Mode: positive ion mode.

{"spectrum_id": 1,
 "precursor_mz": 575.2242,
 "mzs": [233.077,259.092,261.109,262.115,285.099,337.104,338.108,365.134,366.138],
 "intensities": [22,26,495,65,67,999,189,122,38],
 "label": ["","","","","C13H17O7+","","","",""]}
Call: Ion formula probably C31H36NaO9+. (p = 0.60). Retention time: 5.0 min.

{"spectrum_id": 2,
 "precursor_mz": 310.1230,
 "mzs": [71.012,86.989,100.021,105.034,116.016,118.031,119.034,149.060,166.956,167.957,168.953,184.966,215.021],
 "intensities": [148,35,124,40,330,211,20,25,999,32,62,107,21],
 "label": ["","","C4H6NS+","","C4H6NOS+ (C8H19O3P lost)","C4H8NOS+ (C8H17O3P lost)","","","C3H4O4PS+ (C9H21N lost)","","","",""]}
Call: Ion formula probably C12H25NO4PS+. (p = 0.67). Retention time: 5.0 min.
Candidates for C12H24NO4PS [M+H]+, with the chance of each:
  CCCCOP(=O)(OCCCC)SC=CC(=O)NC (in silico) (0.13)
  none of these (0.87)

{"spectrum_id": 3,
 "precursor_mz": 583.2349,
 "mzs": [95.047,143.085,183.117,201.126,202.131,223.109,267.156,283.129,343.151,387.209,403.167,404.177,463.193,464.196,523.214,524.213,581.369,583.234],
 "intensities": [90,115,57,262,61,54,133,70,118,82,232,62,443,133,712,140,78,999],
 "label": ["","C11H11+","C14H15+","","","","","","C18H24NaO5+","C21H32NaO5+ (C5H8O8 lost)","C20H28NaO7+ (C6H12O6 lost)","","","","","","","C26H40NaO13+ (precursor)"]}
Call: Ion formula probably C26H40NaO13+. (p = 0.58). Retention time: 5.0 min.

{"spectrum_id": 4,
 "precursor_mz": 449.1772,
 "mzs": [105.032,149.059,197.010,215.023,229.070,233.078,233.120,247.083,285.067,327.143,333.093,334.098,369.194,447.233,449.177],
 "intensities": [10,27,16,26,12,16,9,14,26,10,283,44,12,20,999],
 "label": ["","C9H9O2+","C8H5O6+","","C10H13O6+","","","C10H15O7+","","","C15H18NaO7+ (C6H12O2 lost)","","C19H29O7+ (C2HNaO2 lost)","","C21H30NaO9+ (precursor)"]}
Call: Ion formula probably C21H30NaO9+. (p = 0.73). Retention time: 5.1 min.

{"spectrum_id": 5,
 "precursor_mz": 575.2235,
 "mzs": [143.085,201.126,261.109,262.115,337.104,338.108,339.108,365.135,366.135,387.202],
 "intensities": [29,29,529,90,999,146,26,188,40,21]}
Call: Ion formula probably C31H36NaO9+. (p = 0.60). Retention time: 5.1 min.

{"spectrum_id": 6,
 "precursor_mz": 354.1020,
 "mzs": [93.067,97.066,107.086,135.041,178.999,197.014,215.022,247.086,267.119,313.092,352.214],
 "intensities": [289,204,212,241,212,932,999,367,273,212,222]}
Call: By mass alone: 107.086 C8H11+, 97.066 C6H9O+. Retention time: 5.2 min.

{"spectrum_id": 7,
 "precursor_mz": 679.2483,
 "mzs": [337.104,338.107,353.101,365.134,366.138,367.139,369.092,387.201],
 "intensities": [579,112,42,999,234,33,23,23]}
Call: Tentative formulas, best first: C29H43O18+ (97% of fragment height). Retention time: 5.2 min.

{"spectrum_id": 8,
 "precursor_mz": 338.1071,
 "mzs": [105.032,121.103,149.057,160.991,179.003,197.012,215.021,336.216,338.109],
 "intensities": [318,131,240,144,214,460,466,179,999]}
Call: Ion formula probably C18H18NaO5+. What was isolated is the M+1 isotope of that ion. Retention time: 5.2 min.

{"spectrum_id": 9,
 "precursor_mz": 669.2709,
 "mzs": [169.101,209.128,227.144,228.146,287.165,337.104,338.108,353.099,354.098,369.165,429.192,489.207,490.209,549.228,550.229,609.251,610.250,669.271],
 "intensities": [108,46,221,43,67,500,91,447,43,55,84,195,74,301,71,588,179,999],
 "label": ["C13H13+","","C16H19O+","","C18H23O3+","","","","","C20H26NaO5+","C17H33O12+","C24H34NaO9+ (C6H12O6 lost)","","","","","","C30H46NaO15+ (precursor)"]}
Call: Ion formula probably C30H46NaO15+. (p = 0.69). Retention time: 5.3 min.

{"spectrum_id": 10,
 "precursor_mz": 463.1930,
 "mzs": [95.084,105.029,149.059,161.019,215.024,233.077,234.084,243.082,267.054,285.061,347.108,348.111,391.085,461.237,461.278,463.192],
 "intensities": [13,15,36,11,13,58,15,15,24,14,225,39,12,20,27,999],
 "label": ["","C5H6NaO+","C9H9O2+","C7H6NaO3+","","","","","","C12H13O8+ (C10H19NaO lost)","C16H20NaO7+ (C6H12O2 lost)","","","","","C22H32NaO9+ (precursor)"]}
Call: Ion C22H32NaO9+, likely [M+Na]+ of C22H32O9; structure open. (p = 0.84). Retention time: 5.4 min.

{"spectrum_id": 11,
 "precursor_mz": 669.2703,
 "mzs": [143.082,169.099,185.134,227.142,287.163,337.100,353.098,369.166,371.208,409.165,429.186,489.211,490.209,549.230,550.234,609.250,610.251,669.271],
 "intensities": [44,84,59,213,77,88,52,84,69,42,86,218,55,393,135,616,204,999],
 "label": ["","","C14H17+","","","","","C20H26NaO5+","C19H31O7+","","C22H30NaO7+","C24H34NaO9+ (C6H12O6 lost)","","","","C28H42NaO13+ (C2H4O2 lost)","","C30H46NaO15+ (precursor)"]}
Call: Ion formula probably C30H46NaO15+. (p = 0.69). Retention time: 5.4 min.

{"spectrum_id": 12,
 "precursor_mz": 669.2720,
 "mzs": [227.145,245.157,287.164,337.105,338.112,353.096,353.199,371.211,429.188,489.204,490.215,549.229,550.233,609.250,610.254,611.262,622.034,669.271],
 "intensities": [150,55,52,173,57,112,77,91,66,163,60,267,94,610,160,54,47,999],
 "label": ["C16H19O+","","","","","","","","C22H30NaO7+","C24H34NaO9+ (C6H12O6 lost)","","","","C28H42NaO13+ (C2H4O2 lost)","","","","C30H46NaO15+ (precursor)"]}
Call: Ion C30H46NaO15+, likely [M+Na]+ of C30H46O15; structure open. (p = 0.74). Retention time: 5.4 min.

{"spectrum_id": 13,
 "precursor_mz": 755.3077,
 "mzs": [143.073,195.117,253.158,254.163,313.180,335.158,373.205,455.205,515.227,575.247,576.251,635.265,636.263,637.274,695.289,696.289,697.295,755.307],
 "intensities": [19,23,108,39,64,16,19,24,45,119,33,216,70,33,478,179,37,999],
 "label": ["","C15H15+","","","C20H25O3+","","C15H33O10+","","","","","","","","","","","C34H52NaO17+ (precursor)"]}
Call: Ion formula probably C34H52NaO17+. (p = 0.67). Retention time: 5.5 min.

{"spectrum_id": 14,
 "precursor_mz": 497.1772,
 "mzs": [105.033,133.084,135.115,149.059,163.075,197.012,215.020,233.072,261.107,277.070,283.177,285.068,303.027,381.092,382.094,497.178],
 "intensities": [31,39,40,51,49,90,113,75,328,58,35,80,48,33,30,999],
 "label": ["C7H5O+","C6H13O3+","","C9H9O2+","C10H11O2+","","C8H7O7+","","C13H18NaO4+","","","","","C19H18NaO7+ (C6H12O2 lost)","","C25H30NaO9+ (precursor)"]}
Call: Ion C25H30NaO9+, likely [M+Na]+ of C25H30O9; structure open. Class: Benzene and substituted derivatives. A better scan would help confirm this. (p = 0.87). Retention time: 5.6 min.

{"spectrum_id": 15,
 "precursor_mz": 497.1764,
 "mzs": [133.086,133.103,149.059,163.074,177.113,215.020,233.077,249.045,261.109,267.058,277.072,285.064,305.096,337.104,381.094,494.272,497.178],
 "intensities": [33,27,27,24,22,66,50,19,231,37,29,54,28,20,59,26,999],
 "label": ["C6H13O3+","","C9H9O2+","","C8H17O4+","C8H7O7+","C11H14NaO4+","","","","C14H13O6+","","C14H18NaO6+ (C11H12O3 lost)","","C19H18NaO7+ (C6H12O2 lost)","","C25H30NaO9+ (precursor)"]}
Call: Ion C25H30NaO9+, likely [M+Na]+ of C25H30O9; structure open. Class: Benzene and substituted derivatives. A better scan would help confirm this. (p = 0.87). Retention time: 5.6 min.

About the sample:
Organism or sample type: Homo sapiens
Mass spectrometer: maXis
Preparation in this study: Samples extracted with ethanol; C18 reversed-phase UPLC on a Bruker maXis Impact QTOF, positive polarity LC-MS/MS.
Clinical group: healthy late preterm infant
Material: oral cavity swab
Method: C18 RP-UPLC maXis Impact positive mode
